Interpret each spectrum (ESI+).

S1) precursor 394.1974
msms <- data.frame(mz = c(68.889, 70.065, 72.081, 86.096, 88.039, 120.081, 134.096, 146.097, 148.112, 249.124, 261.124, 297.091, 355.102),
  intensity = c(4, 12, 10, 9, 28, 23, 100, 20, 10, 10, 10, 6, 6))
Ion formula probably C19H28N3O6+. (p = 0.65). RT 193 s.
Assigned peaks: 70.065 = C4H8N+; 72.081 = C4H10N+; 86.096 = C5H12N+; 88.039 = C3H6NO2+; 120.081 = C8H10N+; 134.096 = C9H12N+; 146.097 = C10H12N+; 148.112 = C10H14N+; 249.124 = C13H17N2O3+; 261.124 = C14H17N2O3+

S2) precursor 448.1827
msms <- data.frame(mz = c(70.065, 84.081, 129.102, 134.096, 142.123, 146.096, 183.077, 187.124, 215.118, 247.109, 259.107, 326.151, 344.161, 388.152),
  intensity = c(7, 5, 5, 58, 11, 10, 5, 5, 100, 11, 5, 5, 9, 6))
Fragments with one fitting formula: 146.096 C10H12N+, 142.123 C8H16NO+, 134.096 C9H12N+, 70.065 C4H8N+. RT 175 s.

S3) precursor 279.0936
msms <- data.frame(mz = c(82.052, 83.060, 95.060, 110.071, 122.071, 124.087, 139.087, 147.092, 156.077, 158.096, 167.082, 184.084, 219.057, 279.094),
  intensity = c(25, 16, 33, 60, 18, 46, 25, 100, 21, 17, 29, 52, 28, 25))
Fragments with one fitting formula: 167.082 C8H11N2O2+, 147.092 C9H11N2+, 139.087 C7H11N2O+, 95.060 C5H7N2+, 83.060 C4H7N2+. RT 178 s.

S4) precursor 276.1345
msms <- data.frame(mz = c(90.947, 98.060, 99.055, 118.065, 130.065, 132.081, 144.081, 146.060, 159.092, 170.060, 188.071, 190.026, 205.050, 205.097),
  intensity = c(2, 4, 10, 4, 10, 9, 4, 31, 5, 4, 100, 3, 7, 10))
Tentatively Alanyl-tryptophan, CC(N)C(=O)NC(Cc1c[nH]c2ccccc12)C(=O)O or a related isomer (C14H17N3O3, [M+H]+). (p = 0.66). RT 181 s.
Candidates for C14H17N3O3 [M+H]+, with the chance of each: Alanyl-tryptophan, CC(N)C(=O)NC(Cc1c[nH]c2ccccc12)C(=O)O (0.66); none of these (0.34)
Assigned peaks: 99.055 = C4H7N2O+; 118.065 = C8H8N+; 130.065 = C9H8N+; 132.081 = C9H10N+; 146.060 = C9H8NO+; 159.092 = C10H11N2+; 188.071 = C11H10NO2+ (C3H8N2O lost); 205.097 = C11H13N2O2+ (C3H5NO lost)

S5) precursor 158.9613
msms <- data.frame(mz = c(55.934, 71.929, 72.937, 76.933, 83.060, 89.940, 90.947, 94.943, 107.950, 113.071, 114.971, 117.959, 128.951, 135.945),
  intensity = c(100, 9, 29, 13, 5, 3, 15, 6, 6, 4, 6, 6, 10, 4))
Reads as inorganic or metal-containing ion. (p = 0.80). RT 191 s.

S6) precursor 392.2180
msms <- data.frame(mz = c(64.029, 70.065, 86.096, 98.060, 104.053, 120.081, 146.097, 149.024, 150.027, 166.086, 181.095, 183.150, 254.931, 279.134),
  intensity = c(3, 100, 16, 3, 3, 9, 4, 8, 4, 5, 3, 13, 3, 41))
Tentatively Ile-Pro-Tyr, CCC(C)C(N)C(=O)N1CCCC1C(=O)NC(Cc1ccc(O)cc1)C(=O)O or a related isomer (C20H29N3O5, [M+H]+). Class: Carboxylic acids and derivatives. (p = 0.53). RT 199 s.
Candidates for C20H29N3O5 [M+H]+, with the chance of each: Ile-Pro-Tyr, CCC(C)C(N)C(=O)N1CCCC1C(=O)NC(Cc1ccc(O)cc1)C(=O)O (0.29); Leu-Pro-Tyr, CC(C)CC(N)C(=O)N1CCCC1C(=O)NC(Cc1ccc(O)cc1)C(=O)O (0.15); none of these (0.56)
Assigned peaks: 70.065 = C4H8N+; 86.096 = C5H12N+; 120.081 = C8H10N+; 146.097 = C10H12N+; 149.024 = C8H5O3+; 166.086 = C9H12NO2+; 183.150 = C10H19N2O+; 279.134 = C14H19N2O4+

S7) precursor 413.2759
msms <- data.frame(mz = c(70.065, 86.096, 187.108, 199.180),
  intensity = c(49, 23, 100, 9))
Tentatively CCC(C)C(NC(=O)C(N)CC(C)C)C(=O)N1CCCC1C(=O)NC(C)C(=O)O or a related isomer (C20H36N4O5, [M+H]+). (p = 0.52). RT 180 s.
Candidates for C20H36N4O5 [M+H]+, with the chance of each: CCC(C)C(NC(=O)C(N)CC(C)C)C(=O)N1CCCC1C(=O)NC(C)C(=O)O (0.18); CCC(C)C(N)C(=O)NC(C(=O)N1CCCC1C(=O)NC(C)C(=O)O)C(C)CC (in silico) (0.06); none of these (0.76)
Assigned peaks: 70.065 = C4H8N+; 86.096 = C5H12N+; 187.108 = C8H15N2O3+; 199.180 = C11H23N2O+

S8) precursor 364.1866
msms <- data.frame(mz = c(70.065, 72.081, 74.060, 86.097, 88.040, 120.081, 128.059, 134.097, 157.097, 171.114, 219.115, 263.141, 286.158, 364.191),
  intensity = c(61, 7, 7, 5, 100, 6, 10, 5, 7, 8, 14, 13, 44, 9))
Tentatively Thr-Pro-Phe, CC(O)C(N)C(=O)N1CCCC1C(=O)NC(Cc1ccccc1)C(=O)O or a related isomer (C18H25N3O5, [M+H]+). This scan alone may not settle the call. (p = 0.63). RT 199 s.
Candidates for C18H25N3O5 [M+H]+, with the chance of each: Thr-Pro-Phe, CC(O)C(N)C(=O)N1CCCC1C(=O)NC(Cc1ccccc1)C(=O)O (0.63); none of these (0.37)
Assigned peaks: 70.065 = C4H8N+; 72.081 = C4H10N+; 74.060 = C3H8NO+; 86.097 = C5H12N+; 88.040 = C3H6NO2+; 120.081 = C8H10N+; 134.097 = C9H12N+; 157.097 = C7H13N2O2+; 263.141 = C17H17N3+•

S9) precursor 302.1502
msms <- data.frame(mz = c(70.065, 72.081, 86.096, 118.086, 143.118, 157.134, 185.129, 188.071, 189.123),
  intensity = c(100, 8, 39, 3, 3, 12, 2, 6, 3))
[M+H]+ of C16H19N3O3; probably prolyltryptophan, O=C(O)C(Cc1c[nH]c2ccccc12)NC(=O)C1CCCN1 or a near isomer. (p = 0.71). RT 193 s.
Candidates for C16H19N3O3 [M+H]+, with the chance of each: prolyltryptophan, O=C(O)C(Cc1c[nH]c2ccccc12)NC(=O)C1CCCN1 (0.71); none of these (0.29)
Assigned peaks: 70.065 = C4H8N+; 72.081 = C4H10N+; 86.096 = C5H12N+; 188.071 = C11H10NO2+

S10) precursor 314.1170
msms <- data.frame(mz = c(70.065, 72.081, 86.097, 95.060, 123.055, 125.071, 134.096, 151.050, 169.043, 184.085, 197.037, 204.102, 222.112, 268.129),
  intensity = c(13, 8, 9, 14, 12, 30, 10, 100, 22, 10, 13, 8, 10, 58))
Ion formula probably C13H20N3O4S+. (p = 0.53). RT 206 s.
Assigned peaks: 70.065 = C4H8N+; 72.081 = C4H10N+; 86.097 = C5H12N+; 95.060 = C5H7N2+; 123.055 = C6H7N2O+; 125.071 = C6H9N2O+; 134.096 = C9H12N+; 151.050 = C7H7N2O2+; 169.043 = C7H9N2OS+; 197.037 = C8H9N2O2S+; 204.102 = C12H14NO2+; 222.112 = C12H16NO3+ (CH4N2OS lost); 268.129 = C12H18N3O4+ (CH2S lost)

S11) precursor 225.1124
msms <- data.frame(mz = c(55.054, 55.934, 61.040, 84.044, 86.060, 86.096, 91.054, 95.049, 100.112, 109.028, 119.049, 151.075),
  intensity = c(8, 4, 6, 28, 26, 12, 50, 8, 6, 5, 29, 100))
Fragments with one fitting formula: 151.075 C9H11O2+, 109.028 C6H5O2+, 95.049 C6H7O+, 91.054 C7H7+, 86.096 C5H12N+, 86.060 C4H8NO+, 55.054 C4H7+. Possible markers: 91.054 (benzyl or tropylium). RT 201 s.

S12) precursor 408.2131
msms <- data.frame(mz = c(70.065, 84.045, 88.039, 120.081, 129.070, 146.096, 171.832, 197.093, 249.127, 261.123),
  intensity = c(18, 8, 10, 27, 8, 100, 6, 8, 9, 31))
C20H30N3O6+; most likely C20H29N3O6 as [M+H]+. No structure assigned. This scan alone may not settle the call. (p = 0.82). RT 189 s.
Candidates for C20H29N3O6 [M+H]+, with the chance of each: Leu-Phe-Glu, CC(C)CC(N)C(=O)NC(Cc1ccccc1)C(=O)NC(CCC(=O)O)C(=O)O (0.22); Ile-Phe-Glu, CCC(C)C(N)C(=O)NC(Cc1ccccc1)C(=O)NC(CCC(=O)O)C(=O)O (0.14); none of these (0.64)
Assigned peaks: 70.065 = C4H8N+; 84.045 = C4H6NO+; 88.039 = C3H6NO2+; 120.081 = C8H10N+; 129.070 = C10H9+; 146.096 = C10H12N+; 249.127 = C18H17O+; 261.123 = C14H17N2O3+

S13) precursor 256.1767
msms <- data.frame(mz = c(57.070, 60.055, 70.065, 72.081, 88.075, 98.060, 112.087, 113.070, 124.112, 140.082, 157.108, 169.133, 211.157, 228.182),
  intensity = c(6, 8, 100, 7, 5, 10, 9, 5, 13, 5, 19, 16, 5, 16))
Ion formula probably C11H22N5O2+. This spectrum alone may not be enough to confirm it. (p = 0.75). RT 177 s.
Candidates for C11H21N5O2 [M+H]+, with the chance of each: NC(N)=NCCCCNC(=O)C1CCCN1C=O (0.24); none of these (0.76)
Assigned peaks: 57.070 = C4H9+; 70.065 = C4H8N+; 72.081 = C4H10N+; 88.075 = C4H10NO+; 98.060 = C5H8NO+; 112.087 = C5H10N3+; 113.070 = C5H9N2O+; 124.112 = C8H14N+; 140.082 = C6H10N3O+; 157.108 = C6H13N4O+ (C5H9NO lost); 169.133 = C9H17N2O+ (C2H5N3O lost); 228.182 = C10H22N5O+ (CO lost)

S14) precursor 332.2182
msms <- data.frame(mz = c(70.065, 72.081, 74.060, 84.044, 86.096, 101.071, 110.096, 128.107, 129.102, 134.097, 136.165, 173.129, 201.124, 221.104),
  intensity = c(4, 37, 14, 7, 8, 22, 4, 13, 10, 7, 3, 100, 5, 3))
C15H30N3O5+; most likely C15H29N3O5 as [M+H]+. No structure assigned. (p = 0.98). RT 191 s.
Candidates for C15H29N3O5 [M+H]+, with the chance of each: Thr-Val-Leu, CC(C)CC(NC(=O)C(NC(=O)C(N)C(C)O)C(C)C)C(=O)O (0.21); Thr-Val-Ile, CCC(C)C(NC(=O)C(NC(=O)C(N)C(C)O)C(C)C)C(=O)O (0.09); none of these (0.70)
Assigned peaks: 70.065 = C4H8N+; 72.081 = C4H10N+; 74.060 = C3H8NO+; 84.044 = C4H6NO+; 86.096 = C5H12N+; 101.071 = C4H9N2O+; 128.107 = C7H14NO+; 129.102 = C6H13N2O+; 134.097 = C9H12N+; 173.129 = C8H17N2O2+; 201.124 = C9H17N2O3+

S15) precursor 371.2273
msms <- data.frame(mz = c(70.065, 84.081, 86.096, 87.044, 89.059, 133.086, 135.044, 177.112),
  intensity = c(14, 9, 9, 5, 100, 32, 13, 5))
Fragments with one fitting formula: 133.086 C6H13O3+, 89.059 C4H9O2+, 86.096 C5H12N+, 84.081 C5H10N+, 70.065 C4H8N+. Possible markers: 133.086 (polyethylene glycol unit), 89.059 (polyethylene glycol unit). RT 197 s.

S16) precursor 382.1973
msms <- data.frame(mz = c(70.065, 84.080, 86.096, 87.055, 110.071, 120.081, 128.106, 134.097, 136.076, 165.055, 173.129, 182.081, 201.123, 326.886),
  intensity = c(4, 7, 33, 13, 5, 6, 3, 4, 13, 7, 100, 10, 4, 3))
C18H28N3O6+; most likely C18H27N3O6 as [M+H]+. No structure assigned. (p = 0.98). RT 185 s.
Candidates for C18H27N3O6 [M+H]+, with the chance of each: Ser-Leu-Tyr, CC(C)CC(NC(=O)C(N)CO)C(=O)NC(Cc1ccc(O)cc1)C(=O)O (0.30); Ser-Ile-Tyr, CCC(C)C(NC(=O)C(N)CO)C(=O)NC(Cc1ccc(O)cc1)C(=O)O (0.12); none of these (0.58)
Assigned peaks: 70.065 = C4H8N+; 84.080 = C5H10N+; 86.096 = C5H12N+; 87.055 = C3H7N2O+; 110.071 = C5H8N3+; 120.081 = C8H10N+; 134.097 = C9H12N+; 136.076 = C8H10NO+; 165.055 = C9H9O3+; 173.129 = C8H17N2O2+; 182.081 = C9H12NO3+; 201.123 = C9H17N2O3+

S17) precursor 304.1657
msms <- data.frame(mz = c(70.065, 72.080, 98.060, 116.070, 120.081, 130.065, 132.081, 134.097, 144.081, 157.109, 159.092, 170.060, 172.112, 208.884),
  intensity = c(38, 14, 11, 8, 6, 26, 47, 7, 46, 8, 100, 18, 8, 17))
[M+H]+ of C16H21N3O3; probably tryptophylvaline, CC(C)C(NC(=O)C(N)Cc1c[nH]c2ccccc12)C(=O)O or a near isomer. (p = 0.72). RT 203 s.
Candidates for C16H21N3O3 [M+H]+, with the chance of each: tryptophylvaline, CC(C)C(NC(=O)C(N)Cc1c[nH]c2ccccc12)C(=O)O (0.72); none of these (0.28)
Assigned peaks: 70.065 = C4H8N+; 72.080 = C4H10N+; 98.060 = C5H8NO+; 116.070 = C5H10NO2+; 120.081 = C8H10N+; 130.065 = C9H8N+; 132.081 = C9H10N+; 134.097 = C9H12N+; 144.081 = C10H10N+; 159.092 = C10H11N2+; 170.060 = C11H8NO+; 172.112 = C12H14N+

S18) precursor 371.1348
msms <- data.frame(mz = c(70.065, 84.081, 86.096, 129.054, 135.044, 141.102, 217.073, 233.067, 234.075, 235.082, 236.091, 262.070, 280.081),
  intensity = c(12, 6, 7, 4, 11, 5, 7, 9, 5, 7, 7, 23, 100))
Fragments with one fitting formula: 86.096 C5H12N+, 84.081 C5H10N+, 70.065 C4H8N+. RT 185 s.

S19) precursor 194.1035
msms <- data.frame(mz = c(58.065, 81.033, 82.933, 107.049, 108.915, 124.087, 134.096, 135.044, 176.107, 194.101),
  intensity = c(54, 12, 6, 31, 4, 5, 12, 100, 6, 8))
The ion is C8H12N5O+. This scan alone may not settle the call. RT 187 s.

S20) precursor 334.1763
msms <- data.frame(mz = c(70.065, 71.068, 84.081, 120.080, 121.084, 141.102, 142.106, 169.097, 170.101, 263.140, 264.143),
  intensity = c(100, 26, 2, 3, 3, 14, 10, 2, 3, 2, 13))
[M+H]+ of C17H23N3O4; probably Ala-Pro-Phe, CC(N)C(=O)N1CCCC1C(=O)NC(Cc1ccccc1)C(=O)O or a near isomer. (p = 0.72). RT 198 s.
Candidates for C17H23N3O4 [M+H]+, with the chance of each: Ala-Pro-Phe, CC(N)C(=O)N1CCCC1C(=O)NC(Cc1ccccc1)C(=O)O (0.72); none of these (0.28)
Assigned peaks: 70.065 = C4H8N+; 141.102 = C7H13N2O+

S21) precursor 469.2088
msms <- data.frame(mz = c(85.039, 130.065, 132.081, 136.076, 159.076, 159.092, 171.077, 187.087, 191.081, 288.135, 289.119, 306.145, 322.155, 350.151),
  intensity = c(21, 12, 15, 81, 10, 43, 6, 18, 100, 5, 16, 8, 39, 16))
Tentatively CC(O)C(NC(=O)C(Cc1c[nH]c2ccccc12)NC(=O)C(N)Cc1ccc(O)cc1)C(=O)O or a related isomer (C24H28N4O6, [M+H]+). Class: Polypeptides. (p = 0.60). RT 201 s.
Candidates for C24H28N4O6 [M+H]+, with the chance of each: CC(O)C(NC(=O)C(Cc1c[nH]c2ccccc12)NC(=O)C(N)Cc1ccc(O)cc1)C(=O)O (0.60); none of these (0.40)
Assigned peaks: 85.039 = C3H5N2O+; 130.065 = C9H8N+; 132.081 = C9H10N+; 136.076 = C8H10NO+; 159.076 = C6H11N2O3+; 159.092 = C10H11N2+; 171.077 = C7H11N2O3+; 187.087 = C11H11N2O+; 191.081 = C10H11N2O2+; 306.145 = C15H20N3O4+; 322.155 = C19H20N3O2+

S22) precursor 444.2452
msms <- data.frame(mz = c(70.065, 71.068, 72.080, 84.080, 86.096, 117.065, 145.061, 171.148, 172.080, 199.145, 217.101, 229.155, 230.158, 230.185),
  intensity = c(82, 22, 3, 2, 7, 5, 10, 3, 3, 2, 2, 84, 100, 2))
C19H34N5O7+; most likely C19H33N5O7 as [M+H]+. No structure assigned. (p = 0.94). RT 175 s.
Assigned peaks: 70.065 = C4H8N+; 86.096 = C5H12N+; 117.065 = C4H9N2O2+; 145.061 = C5H9N2O3+; 229.155 = C11H21N2O3+

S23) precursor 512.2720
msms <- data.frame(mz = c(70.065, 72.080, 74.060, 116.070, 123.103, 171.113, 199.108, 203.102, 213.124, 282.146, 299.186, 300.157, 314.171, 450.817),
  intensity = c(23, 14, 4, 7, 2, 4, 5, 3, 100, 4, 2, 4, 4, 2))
Ion formula probably C23H38N5O8+. Another ion of the same compound would help confirm this. (p = 0.59). RT 202 s.
Assigned peaks: 70.065 = C4H8N+; 72.080 = C4H10N+; 74.060 = C3H8NO+; 116.070 = C5H10NO2+; 171.113 = C8H15N2O2+; 199.108 = C9H15N2O3+; 213.124 = C10H17N2O3+

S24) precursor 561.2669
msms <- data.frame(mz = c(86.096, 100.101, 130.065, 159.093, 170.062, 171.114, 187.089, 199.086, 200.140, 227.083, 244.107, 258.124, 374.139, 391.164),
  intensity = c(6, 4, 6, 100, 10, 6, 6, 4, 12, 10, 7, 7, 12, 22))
Fragments with one fitting formula: 130.065 C9H8N+, 86.096 C5H12N+. RT 204 s.

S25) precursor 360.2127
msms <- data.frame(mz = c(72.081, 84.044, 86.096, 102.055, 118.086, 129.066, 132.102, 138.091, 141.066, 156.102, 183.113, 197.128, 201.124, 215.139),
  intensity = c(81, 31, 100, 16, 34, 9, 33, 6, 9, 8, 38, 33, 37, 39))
Tentatively Glu-Val-Leu, CC(C)CC(NC(=O)C(NC(=O)C(N)CCC(=O)O)C(C)C)C(=O)O or a related isomer (C16H29N3O6, [M+H]+). (p = 0.52). RT 190 s.
Candidates for C16H29N3O6 [M+H]+, with the chance of each: Glu-Val-Ile, CCC(C)C(NC(=O)C(NC(=O)C(N)CCC(=O)O)C(C)C)C(=O)O (0.30); Glu-Val-Leu, CC(C)CC(NC(=O)C(NC(=O)C(N)CCC(=O)O)C(C)C)C(=O)O (0.10); none of these (0.60)
Assigned peaks: 72.081 = C4H10N+; 84.044 = C4H6NO+; 86.096 = C5H12N+; 102.055 = C4H8NO2+; 118.086 = C5H12NO2+; 129.066 = C5H9N2O2+; 132.102 = C6H14NO2+; 138.091 = C8H12NO+; 141.066 = C6H9N2O2+; 156.102 = C8H14NO2+; 183.113 = C9H15N2O2+; 197.128 = C10H17N2O2+; 201.124 = C9H17N2O3+; 215.139 = C10H19N2O3+

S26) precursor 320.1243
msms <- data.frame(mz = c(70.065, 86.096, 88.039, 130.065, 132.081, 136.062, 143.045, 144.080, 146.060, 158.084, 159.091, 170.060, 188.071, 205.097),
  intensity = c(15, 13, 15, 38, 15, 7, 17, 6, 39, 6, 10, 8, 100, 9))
Tentatively aspartyltryptophan, NC(CC(=O)O)C(=O)NC(Cc1c[nH]c2ccccc12)C(=O)O or a related isomer (C15H17N3O5, [M+H]+). Class: Carboxylic acids and derivatives. (p = 0.60). RT 186 s.
Candidates for C15H17N3O5 [M+H]+, with the chance of each: aspartyltryptophan, NC(CC(=O)O)C(=O)NC(Cc1c[nH]c2ccccc12)C(=O)O (0.60); NC(CC(=O)NC(Cc1c[nH]c2ccccc12)C(=O)O)C(=O)O (0.04); none of these (0.36)
Assigned peaks: 70.065 = C4H8N+; 86.096 = C5H12N+; 88.039 = C3H6NO2+; 130.065 = C9H8N+; 132.081 = C9H10N+; 143.045 = C5H7N2O3+; 144.080 = C10H10N+; 146.060 = C9H8NO+; 159.091 = C10H11N2+; 170.060 = C11H8NO+; 188.071 = C11H10NO2+; 205.097 = C11H13N2O2+

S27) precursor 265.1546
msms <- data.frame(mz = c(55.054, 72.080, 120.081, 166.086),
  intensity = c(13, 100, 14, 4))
[M+H]+ of C14H20N2O3; probably Valylphenylalanine, CC(C)C(N)C(=O)NC(Cc1ccccc1)C(=O)O or a near isomer. (p = 0.77). RT 188 s.
Candidates for C14H20N2O3 [M+H]+, with the chance of each: Valylphenylalanine, CC(C)C(N)C(=O)NC(Cc1ccccc1)C(=O)O (0.77); none of these (0.23)
Assigned peaks: 55.054 = C4H7+; 72.080 = C4H10N+; 120.081 = C8H10N+; 166.086 = C9H12NO2+ (C5H9NO lost)

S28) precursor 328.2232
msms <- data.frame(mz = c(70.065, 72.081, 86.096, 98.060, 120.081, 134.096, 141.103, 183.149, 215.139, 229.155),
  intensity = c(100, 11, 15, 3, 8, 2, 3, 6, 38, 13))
Tentatively CCC(C)C(NC(=O)C1CCCN1C(=O)C(N)C(C)C)C(=O)O or a related isomer (C16H29N3O4, [M+H]+). (p = 0.52). RT 199 s.
Candidates for C16H29N3O4 [M+H]+, with the chance of each: Ile-Pro-Val, CCC(C)C(N)C(=O)N1CCCC1C(=O)NC(C(=O)O)C(C)C (0.28); Leu-Pro-Val, CC(C)CC(N)C(=O)N1CCCC1C(=O)NC(C(=O)O)C(C)C (0.10); CCC(C)C(NC(=O)C1CCCN1C(=O)C(N)C(C)C)C(=O)O (0.03); none of these (0.59)
Assigned peaks: 70.065 = C4H8N+; 72.081 = C4H10N+; 86.096 = C5H12N+; 120.081 = C8H10N+; 183.149 = C10H19N2O+; 215.139 = C10H19N2O3+; 229.155 = C11H21N2O3+ (C5H9NO lost)

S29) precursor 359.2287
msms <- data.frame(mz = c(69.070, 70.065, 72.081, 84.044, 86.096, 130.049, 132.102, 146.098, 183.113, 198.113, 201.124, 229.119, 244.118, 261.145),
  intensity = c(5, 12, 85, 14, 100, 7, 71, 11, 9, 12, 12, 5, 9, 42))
C16H31N4O5+; most likely C16H30N4O5 as [M+H]+. No structure assigned. (p = 0.79). RT 184 s.
Candidates for C16H30N4O5 [M+H]+, with the chance of each: Val-Ile-Gln, CCC(C)C(NC(=O)C(N)C(C)C)C(=O)NC(CCC(N)=O)C(=O)O (0.10); Gln-Val-Ile, CCC(C)C(NC(=O)C(NC(=O)C(N)CCC(N)=O)C(C)C)C(=O)O (0.09); Leu-Val-Gln, CC(C)CC(N)C(=O)NC(C(=O)NC(CCC(N)=O)C(=O)O)C(C)C (0.06); CCC(C)C(NC(=O)C(C)NC(=O)CNC(=O)C(N)C(C)C)C(=O)O (in silico) (0.04); none of these (0.71)
Assigned peaks: 69.070 = C5H9+; 70.065 = C4H8N+; 72.081 = C4H10N+; 84.044 = C4H6NO+; 86.096 = C5H12N+; 130.049 = C5H8NO3+; 132.102 = C6H14NO2+; 183.113 = C9H15N2O2+; 198.113 = C10H16NO3+; 201.124 = C9H17N2O3+; 229.119 = C10H17N2O4+; 244.118 = C11H18NO5+; 261.145 = C11H21N2O5+ (C5H10N2 lost)

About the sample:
Organism: Amycolatopsis japonicum
MS platform: Orbitrap ID-X
Preparation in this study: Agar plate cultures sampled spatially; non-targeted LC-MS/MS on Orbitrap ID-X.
Setting: agar plate
Genotype: EDDS gene deletion mutant
Dataset: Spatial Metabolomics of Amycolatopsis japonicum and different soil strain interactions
